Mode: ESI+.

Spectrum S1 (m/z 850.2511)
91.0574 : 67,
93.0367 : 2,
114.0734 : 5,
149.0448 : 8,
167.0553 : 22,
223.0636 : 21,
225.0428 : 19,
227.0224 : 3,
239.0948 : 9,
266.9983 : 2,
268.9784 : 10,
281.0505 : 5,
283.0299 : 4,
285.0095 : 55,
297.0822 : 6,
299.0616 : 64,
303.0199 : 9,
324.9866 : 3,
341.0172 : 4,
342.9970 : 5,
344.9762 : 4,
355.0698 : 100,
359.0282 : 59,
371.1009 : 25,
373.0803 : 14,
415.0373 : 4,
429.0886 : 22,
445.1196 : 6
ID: Reads as siloxane background ion. Observed at 700 s.

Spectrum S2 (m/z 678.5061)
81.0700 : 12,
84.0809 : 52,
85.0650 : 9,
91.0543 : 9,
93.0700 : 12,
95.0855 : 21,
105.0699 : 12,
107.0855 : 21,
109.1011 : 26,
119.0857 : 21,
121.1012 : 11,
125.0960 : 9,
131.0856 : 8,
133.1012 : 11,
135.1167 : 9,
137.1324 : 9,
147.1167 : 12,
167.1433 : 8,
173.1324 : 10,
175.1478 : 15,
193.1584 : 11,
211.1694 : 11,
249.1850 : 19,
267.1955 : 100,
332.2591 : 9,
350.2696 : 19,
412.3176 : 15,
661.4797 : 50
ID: Losses from the precursor: NH3 to 661.4797. Formula candidates: C38H68N3O7+ (score 0.66, explains 100%); C36H73NO8P+ (score 0.20, explains 100%). Under C38H68N3O7+: assigned ions: 661.4797 C38H65N2O7+, 412.3176 C22H42N3O4+, 350.2696 C21H36NO3+, 332.2591 C21H34NO2+, 267.1955 C16H27O3+, 249.1850 C16H25O2+, 211.1694 C13H23O2+, 193.1584 C13H21O+, 175.1478 C13H19+, 173.1324 C13H17+, 167.1433 C11H19O+, 147.1167 C11H15+, 137.1324 C10H17+, 135.1167 C10H15+, 131.0856 C10H11+, 125.0960 C8H13O+, 119.0857 C9H11+, 109.1011 C8H13+, 107.0855 C8H11+, 105.0699 C8H9+, 95.0855 C7H11+, 93.0700 C7H9+, 91.0543 C7H7+, 85.0650 C5H9O+, 84.0809 C5H10N+, 81.0700 C6H9+. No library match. Observed at 702 s.

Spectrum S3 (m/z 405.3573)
81.0700 : 18 C6H9+,
83.0855 : 8 C6H11+,
85.0646 : 17 C5H9O+,
85.1013 : 16 C6H13+,
89.0597 : 65,
93.0701 : 9 C7H9+,
95.0856 : 13 C7H11+,
97.1010 : 10 C7H13+,
107.0858 : 15 C8H11+,
109.0648 : 7 C7H9O+,
109.1013 : 10 C8H13+,
121.1009 : 11,
123.1168 : 7 C9H15+,
131.0853 : 7 C10H11+,
133.0858 : 33,
135.1165 : 8 C10H15+,
151.0962 : 7 C6H15O4+,
157.1015 : 6,
163.1478 : 9 C12H19+,
173.1323 : 7 C13H17+,
177.1270 : 6 C12H17O+,
191.1072 : 10,
195.1231 : 17 C8H19O5+,
203.1427 : 6,
259.1907 : 8,
289.2161 : 100,
373.2733 : 22,
405.3562 : 7 C23H49O5+ (precursor)
ID: The ion is C23H49O5+. Likely class: Organooxygen compounds. This scan alone may not settle the call. Observed at 698 s.

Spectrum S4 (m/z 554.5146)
79.0543 : 3,
81.0701 : 14 C6H9+,
83.0855 : 7 C6H11+,
93.0700 : 9 C7H9+,
95.0855 : 18 C7H11+,
97.1011 : 7 C7H13+,
105.0699 : 3,
107.0855 : 7 C8H11+,
109.1011 : 11 C8H13+,
111.1168 : 3,
119.0854 : 4,
121.1012 : 8,
123.1168 : 4,
125.0958 : 3,
131.0860 : 3,
133.1010 : 3,
135.1168 : 5 C10H15+,
145.1010 : 3,
147.1168 : 4,
149.1333 : 3,
191.1794 : 2,
244.2267 : 15 C14H30NO2+,
280.3000 : 3,
292.2999 : 39 C20H38N+,
310.3102 : 34 C20H40NO+,
518.4940 : 10 C34H64NO2+ (2 H2O lost),
536.5031 : 100 C34H66NO3+ (H2O lost),
554.5123 : 3 C34H68NO4+ (precursor)
ID: Tentatively the lipid Cer 34:1;O3 (C34H67NO4, [M+H]+). Observed at 703 s.

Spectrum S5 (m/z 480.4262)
81.0700 : 3,
83.0860 : 6 C6H11+,
85.1013 : 19 C6H13+,
87.0442 : 2,
89.0598 : 100,
91.0753 : 1,
93.0697 : 2,
95.0855 : 4,
97.1014 : 7 C7H13+,
107.0703 : 3,
107.0854 : 2,
111.1166 : 3,
117.0908 : 3,
121.1015 : 2,
123.1168 : 1,
125.1325 : 2,
127.1475 : 2,
130.0858 : 2,
133.0859 : 63,
151.0966 : 5 C6H15O4+,
177.1124 : 16,
195.1222 : 4 C8H19O5+,
239.1489 : 26 C10H23O6+,
313.3110 : 4,
357.3375 : 2,
419.3735 : 2,
447.3530 : 1,
463.3991 : 33 C26H55O6+ (NH3 lost)
ID: Tentatively 2-[2-[2-[2-(2-hexadecoxyethoxy)ethoxy]ethoxy]ethoxy]ethanol, CCCCCCCCCCCCCCCCOCCOCCOCCOCCOCCO or a related isomer (C26H54O6, [M+NH4]+). Likely class: Organooxygen compounds. Observed at 715 s.
Structure candidates for C26H54O6 [M+NH4]+, most likely first: 0.69 2-[2-[2-[2-(2-hexadecoxyethoxy)ethoxy]ethoxy]ethoxy]ethanol, CCCCCCCCCCCCCCCCOCCOCCOCCOCCOCCO; 0.31 not listed

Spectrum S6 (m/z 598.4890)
81.0700 : 18 C6H9+,
83.0857 : 10 C6H11+,
85.0648 : 8 C5H9O+,
85.1013 : 17 C6H13+,
89.0597 : 100,
93.0698 : 21 C7H9+,
95.0491 : 9 C6H7O+,
95.0855 : 16 C7H11+,
97.1012 : 13 C7H13+,
105.0701 : 12 C8H9+,
107.0856 : 16 C8H11+,
109.1011 : 13 C8H13+,
119.0858 : 17 C9H11+,
121.1009 : 15,
123.1169 : 8 C9H15+,
125.0961 : 9 C8H13O+,
133.0860 : 62,
133.1015 : 15,
135.1169 : 10 C10H15+,
145.1010 : 15 C11H13+,
147.1167 : 18 C11H15+,
157.1012 : 9 C12H13+,
159.1173 : 12 C12H15+,
171.1172 : 9 C13H15+,
173.1320 : 10 C13H17+,
177.1122 : 20,
371.2267 : 8 C16H35O9+,
581.4644 : 13
ID: Tentatively CCCCCCCCCCCCCCCOCCOCCOCCOCCOCCOCCOCCOCCO or a related isomer (C31H64O9, [M+NH4]+). Observed at 695 s.
Structure candidates for C31H64O9 [M+NH4]+, most likely first: 0.35 CCCCCCCCCCCCCCCOCCOCCOCCOCCOCCOCCOCCOCCO; 0.65 not listed

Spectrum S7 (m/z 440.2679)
81.0699 : 4,
83.0855 : 2,
93.0700 : 2,
95.0854 : 4 C7H11+,
99.0076 : 25 C4H3O3+,
101.0234 : 12 C4H5O3+,
105.0699 : 2,
107.0855 : 4 C8H11+,
109.1012 : 4 C8H13+,
113.1325 : 3,
117.0183 : 7 C4H5O4+,
119.0854 : 2,
121.1012 : 3,
123.1165 : 2,
133.1010 : 2,
135.1167 : 2,
145.1014 : 2,
147.1170 : 2,
149.1326 : 1,
152.9842 : 1,
159.1172 : 1,
161.1320 : 2,
163.1483 : 1,
173.1325 : 2,
175.0155 : 10,
180.9801 : 26 C4H5O6S+,
198.9906 : 100 C4H7O7S+,
217.0009 : 1
ID: [M+NH4]+ of C20H38O7S; best candidate, uncertain: Docusate, CCCCC(CC)COC(=O)CC(C(=O)OCC(CC)CCCC)S(=O)(=O)O. Likely class: Fatty Acyls. Observed at 696 s.
Structure candidates for C20H38O7S [M+NH4]+, most likely first: 0.63 Docusate, CCCCC(CC)COC(=O)CC(C(=O)OCC(CC)CCCC)S(=O)(=O)O; 0.04 1,4-di(octan-3-yloxy)-1,4-dioxobutane-2-sulfonic acid, CCCCCC(CC)OC(=O)CC(C(=O)OC(CC)CCCCC)S(=O)(=O)O; 0.03 1,4-dioctoxy-1,4-dioxobutane-2-sulfonic acid, CCCCCCCCOC(=O)CC(C(=O)OCCCCCCCC)S(=O)(=O)O; 0.30 not listed

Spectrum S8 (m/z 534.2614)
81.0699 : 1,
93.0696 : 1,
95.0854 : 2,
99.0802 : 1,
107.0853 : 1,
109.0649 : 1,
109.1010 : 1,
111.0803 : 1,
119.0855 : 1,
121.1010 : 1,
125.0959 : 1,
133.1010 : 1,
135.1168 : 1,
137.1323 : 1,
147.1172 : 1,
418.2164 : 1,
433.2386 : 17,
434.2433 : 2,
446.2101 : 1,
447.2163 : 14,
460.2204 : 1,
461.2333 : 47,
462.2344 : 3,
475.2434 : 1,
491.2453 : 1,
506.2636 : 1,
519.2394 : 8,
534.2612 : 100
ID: Formula candidates: C28H41NO7P+ (score 0.19, explains 86%). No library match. Observed at 697 s.

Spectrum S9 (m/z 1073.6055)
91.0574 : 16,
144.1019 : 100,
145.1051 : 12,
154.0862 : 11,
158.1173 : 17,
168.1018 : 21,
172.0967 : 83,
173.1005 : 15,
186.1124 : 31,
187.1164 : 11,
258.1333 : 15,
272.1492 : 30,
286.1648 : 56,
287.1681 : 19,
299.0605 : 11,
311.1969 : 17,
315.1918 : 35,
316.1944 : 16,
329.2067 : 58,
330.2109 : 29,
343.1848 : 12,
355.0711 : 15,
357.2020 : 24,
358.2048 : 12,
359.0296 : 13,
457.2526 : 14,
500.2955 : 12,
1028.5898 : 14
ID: Likely formula C50H82N6O18 ([M+NH4]+, ion C50H86N7O18+). Likely class: Peptidomimetics. The selected precursor is its M+1 isotope peak. Observed at 697 s.

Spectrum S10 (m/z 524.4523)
81.0700 : 3,
83.0858 : 6 C6H11+,
85.1012 : 18 C6H13+,
87.0441 : 3,
89.0598 : 100,
93.0697 : 2,
95.0856 : 5 C7H11+,
97.1011 : 7 C7H13+,
107.0704 : 3,
107.0854 : 3,
109.1012 : 3,
111.1169 : 4,
117.0909 : 3,
119.0857 : 3,
121.1010 : 2,
125.1318 : 2,
133.0859 : 51,
147.1168 : 4,
153.0904 : 2,
165.1279 : 2,
177.1121 : 15,
195.1218 : 3,
237.1486 : 3,
239.1484 : 3,
283.1751 : 14 C12H27O7+,
313.3091 : 5,
407.2788 : 4,
507.4252 : 18 C28H59O7+ (NH3 lost)
ID: Tentatively CCCCCCCCCCCCCCCCOCCOCCOCCOCCOCCOCCO or a related isomer (C28H58O7, [M+NH4]+). Likely class: Organooxygen compounds. Observed at 714 s.
Structure candidates for C28H58O7 [M+NH4]+, most likely first: 0.55 CCCCCCCCCCCCCCCCOCCOCCOCCOCCOCCOCCO; 0.45 not listed

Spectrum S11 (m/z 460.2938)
81.0701 : 2,
83.0857 : 2,
85.1013 : 14 C6H13+,
87.0442 : 1,
89.0598 : 80 C4H9O2+,
93.0701 : 1,
95.0856 : 2,
97.1011 : 3,
99.1169 : 2,
107.0703 : 7 C4H11O3+,
107.0854 : 2,
109.1013 : 2,
111.1167 : 2,
121.1011 : 2,
123.1167 : 1,
133.0859 : 37,
135.1168 : 1,
147.1167 : 1,
149.1323 : 1,
151.0966 : 5 C6H15O4+,
169.1949 : 1,
173.1323 : 1,
177.1121 : 10 C8H17O4+,
195.1227 : 37 C8H19O5+,
213.2209 : 1,
257.2477 : 5 C16H33O2+,
363.3105 : 100 C20H43O5+ (H3NO3S lost),
425.3386 : 2
ID: [M+NH4]+ of C20H42O8S; probably CCCCCCCCCCCCOCCOCCOCCOCCOS(=O)(=O)O or a near isomer. Likely class: Organic sulfuric acids and derivatives. Observed at 698 s.
Structure candidates for C20H42O8S [M+NH4]+, most likely first: 0.75 CCCCCCCCCCCCOCCOCCOCCOCCOS(=O)(=O)O; 0.25 not listed

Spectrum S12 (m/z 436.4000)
83.0856 : 4,
85.1013 : 18 C6H13+,
87.0440 : 2,
89.0597 : 100,
97.1013 : 5 C7H13+,
99.1170 : 3,
107.0702 : 7 C4H11O3+,
111.1167 : 3,
113.1322 : 1,
117.0909 : 2,
125.1322 : 1,
130.0866 : 2,
133.0858 : 43,
151.0968 : 6 C6H15O4+,
177.1120 : 11,
195.1225 : 36 C8H19O5+,
313.3087 : 3,
419.3726 : 35 C24H51O5+ (NH3 lost)
ID: [M+NH4]+ of C24H50O5; probably 2-[2-[2-(2-hexadecoxyethoxy)ethoxy]ethoxy]ethanol, CCCCCCCCCCCCCCCCOCCOCCOCCOCCO or a near isomer. Likely class: Organooxygen compounds. Observed at 715 s.
Structure candidates for C24H50O5 [M+NH4]+, most likely first: 0.73 2-[2-[2-(2-hexadecoxyethoxy)ethoxy]ethoxy]ethanol, CCCCCCCCCCCCCCCCOCCOCCOCCOCCO; 0.27 not listed

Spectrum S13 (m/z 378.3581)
81.0700 : 3,
83.0858 : 2,
85.1013 : 13 C6H13+,
89.0597 : 78,
95.0856 : 2,
97.0650 : 2,
99.1170 : 2,
99.9319 : 1,
107.0703 : 6 C4H11O3+,
109.1013 : 1,
123.1168 : 2,
133.0859 : 15,
133.1015 : 2,
149.0229 : 7,
150.0265 : 4,
151.0965 : 100 C6H15O4+,
320.2681 : 1,
361.3297 : 3
ID: Tentatively 2-[2-(2-pentadecoxyethoxy)ethoxy]ethanol, CCCCCCCCCCCCCCCOCCOCCOCCO or a related isomer (C21H44O4, [M+NH4]+). Observed at 695 s.
Structure candidates for C21H44O4 [M+NH4]+, most likely first: 0.65 2-[2-(2-pentadecoxyethoxy)ethoxy]ethanol, CCCCCCCCCCCCCCCOCCOCCOCCO; 0.35 not listed

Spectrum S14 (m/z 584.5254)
81.0700 : 11 C6H9+,
84.0446 : 10 C4H6NO+,
93.0698 : 8 C7H9+,
95.0854 : 9 C7H11+,
98.0600 : 9 C5H8NO+,
107.0856 : 8 C8H11+,
109.1014 : 6 C8H13+,
110.0601 : 11 C6H8NO+,
112.0756 : 8 C6H10NO+,
114.0549 : 7 C5H8NO2+,
116.0705 : 9 C5H10NO2+,
121.1009 : 6,
124.0756 : 7 C7H10NO+,
127.0756 : 5 C7H11O2+,
135.0803 : 5 C9H11O+,
146.0810 : 11 C6H12NO3+,
261.2220 : 6 C18H29O+,
278.2478 : 29 C18H32NO+,
292.2632 : 16 C19H34NO+,
296.2584 : 27 C18H34NO2+,
310.2739 : 100 C19H36NO2+,
328.2846 : 17 C19H38NO3+,
338.3055 : 6 C21H40NO2+,
534.4868 : 12 C34H64NO3+ (CH6O2 lost),
548.5033 : 37 C35H66NO3+ (2 H2O lost),
552.4957 : 8,
566.5143 : 48 C35H68NO4+ (H2O lost),
584.5249 : 7 C35H70NO5+ (precursor)
ID: Likely the lipid Cer 35:1;O4 (C35H69NO5, [M+H]+). Observed at 704 s.

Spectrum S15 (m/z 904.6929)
101.0961 : 13 C6H13O+,
115.0751 : 8 C6H11O2+,
115.1118 : 75 C7H15O+,
117.0911 : 48 C6H13O2+,
145.1012 : 7 C11H13+,
147.0477 : 10,
173.1534 : 100 C10H21O2+,
175.1333 : 7 C9H19O3+,
217.0018 : 6,
245.8513 : 6,
483.5674 : 7,
522.2549 : 8
ID: Ion formula probably C46H98NO15+. Observed at 702 s.
Structure candidates for C46H94O15 [M+NH4]+, most likely first: 0.43 CCCCOCC(C)OCC(C)OCC(C)OCC(C)OCC(C)OCC(C)OCC(C)OCC(C)OCC(C)OCC(C)OCC(C)OCC(C)OCC(C)OCC(C)O; 0.09 CCCCOC(C)COC(C)COC(C)COC(C)COC(C)COC(C)COC(C)COC(C)COC(C)COC(C)COC(C)COC(C)COC(C)COC(C)CO; 0.48 not listed

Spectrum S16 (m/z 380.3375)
81.0704 : 3,
83.0856 : 8 C6H11+,
85.1012 : 17 C6H13+,
89.0597 : 100,
95.0856 : 5 C7H11+,
107.0702 : 8 C4H11O3+,
107.0856 : 4 C8H11+,
108.9294 : 3,
111.1167 : 5 C8H15+,
130.0860 : 4,
133.0858 : 49,
151.0963 : 6 C6H15O4+,
177.1120 : 8,
182.1938 : 3,
187.0886 : 3,
195.1227 : 41 C8H19O5+ (C12H27N lost),
363.3102 : 50 C20H43O5+ (NH3 lost),
365.9568 : 4,
380.3430 : 8
ID: [M+NH4]+ of C20H42O5; probably 3,6,9,12-Tetraoxatetracosan-1-ol, CCCCCCCCCCCCOCCOCCOCCOCCO or a near isomer. Likely class: Organooxygen compounds. Observed at 707 s.
Structure candidates for C20H42O5 [M+NH4]+, most likely first: 0.82 3,6,9,12-Tetraoxatetracosan-1-ol, CCCCCCCCCCCCOCCOCCOCCOCCO; 0.06 2-[2-[2-[2-(3-methylundecoxy)ethoxy]ethoxy]ethoxy]ethanol, CCCCCCCCC(C)CCOCCOCCOCCOCCO; 0.12 not listed

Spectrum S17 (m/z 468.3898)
81.0700 : 2,
83.0857 : 3,
85.1012 : 17 C6H13+,
87.0441 : 2,
89.0597 : 100,
95.0855 : 5 C7H11+,
97.1010 : 5 C7H13+,
99.1168 : 3,
105.0697 : 2,
107.0698 : 2,
107.0856 : 2,
109.1013 : 3,
111.1169 : 3,
113.1323 : 2,
117.0910 : 2,
121.1013 : 2,
123.1165 : 2,
130.0860 : 2,
133.0859 : 49,
135.1168 : 2,
177.1120 : 16,
213.2210 : 2,
239.1496 : 2,
257.2473 : 9 C16H33O2+,
283.1753 : 12 C12H27O7+ (C12H27N lost),
301.2750 : 2,
415.3543 : 2,
451.3632 : 22 C24H51O7+ (NH3 lost)
ID: Likely formula C24H50O7 ([M+NH4]+, ion C24H54NO7+). Observed at 709 s.
Structure candidates for C24H50O7 [M+NH4]+, most likely first: 0.20 Hexaethylene glycol monododecyl ether, CCCCCCCCCCCCOCCOCCOCCOCCOCCOCCO; 0.05 CCCCCCCCCCC(C)OCCOCCOCCOCCOCCOCCO (in silico); 0.75 not listed

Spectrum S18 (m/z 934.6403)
83.0494 : 22 C5H7O+,
107.0492 : 21 C7H7O+ hydroxybenzyl,
149.0599 : 16 C9H9O2+,
159.0795 : 5 C11H11O+,
163.1117 : 48 C11H15O+,
203.1065 : 5 C13H15O2+,
205.1223 : 3,
210.7549 : 4,
219.1747 : 40 C15H23O+ (piece *Cc1cc(C(C)(C)C)c(O)c(C(C)(C)C)c1),
259.1698 : 14 C17H23O2+,
260.1732 : 8,
267.1236 : 7 C14H19O5+,
309.1322 : 4,
365.1928 : 3,
415.1751 : 100 C23H27O7+,
471.2379 : 67 C27H35O7+,
527.2999 : 81 C31H43O7+,
563.2264 : 27,
581.2359 : 23,
583.3634 : 8 C35H51O7+,
619.2892 : 29,
637.2979 : 23,
639.4221 : 8,
675.3538 : 25,
693.3618 : 9 C40H53O10+,
702.0200 : 3,
731.4169 : 18,
787.4917 : 4
ID: [M+NH4]+ of C56H84O10, probably CC(C)(C)c1cc(CCC(=O)OCC(CO)(COC(=O)CCc2cc(C(C)(C)C)c(O)c(C(C)(C)C)c2)COC(=O)CCc2cc(C(C)(C)C)c(O)c(C(C)(C)C)c2)cc(C(C)(C)C)c1O. Observed at 712 s.
Structure candidates for C56H84O10 [M+NH4]+, most likely first: 0.74 CC(C)(C)c1cc(CCC(=O)OCC(CO)(COC(=O)CCc2cc(C(C)(C)C)c(O)c(C(C)(C)C)c2)COC(=O)CCc2cc(C(C)(C)C)c(O)c(C(C)(C)C)c2)cc(C(C)(C)C)c1O; 0.26 not listed

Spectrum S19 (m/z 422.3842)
81.0700 : 3,
83.0857 : 3,
85.1013 : 16 C6H13+,
87.0440 : 2,
89.0597 : 92,
93.0699 : 2,
95.0855 : 4,
97.1011 : 3,
105.0698 : 2,
107.0702 : 10 C4H11O3+,
107.0856 : 3,
109.1011 : 3,
119.0854 : 3,
121.1011 : 2,
133.0859 : 52,
135.1167 : 2,
139.0750 : 2,
151.0965 : 11 C6H15O4+,
159.1164 : 2,
161.1317 : 2,
177.1122 : 9,
195.1226 : 100 C8H19O5+,
266.1639 : 2,
342.2679 : 2,
386.3117 : 2,
404.3040 : 8,
404.3550 : 2,
405.3578 : 10 C23H49O5+ (NH3 lost)
ID: Tentatively 2-[2-[2-(2-pentadecoxyethoxy)ethoxy]ethoxy]ethanol, CCCCCCCCCCCCCCCOCCOCCOCCOCCO or a related isomer (C23H48O5, [M+NH4]+). Likely class: Organooxygen compounds. Observed at 694 s.
Structure candidates for C23H48O5 [M+NH4]+, most likely first: 0.50 2-[2-[2-(2-pentadecoxyethoxy)ethoxy]ethoxy]ethanol, CCCCCCCCCCCCCCCOCCOCCOCCOCCO; 0.50 not listed

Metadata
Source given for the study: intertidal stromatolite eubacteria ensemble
Instrument: Q Exactive
Study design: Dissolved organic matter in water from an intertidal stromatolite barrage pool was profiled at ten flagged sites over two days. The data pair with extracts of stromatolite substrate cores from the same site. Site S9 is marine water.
Setting: stromatolite barrage pool
Method: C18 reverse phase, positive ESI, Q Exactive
Site: S3
Material: pool water (dissolved organic matter)
Title: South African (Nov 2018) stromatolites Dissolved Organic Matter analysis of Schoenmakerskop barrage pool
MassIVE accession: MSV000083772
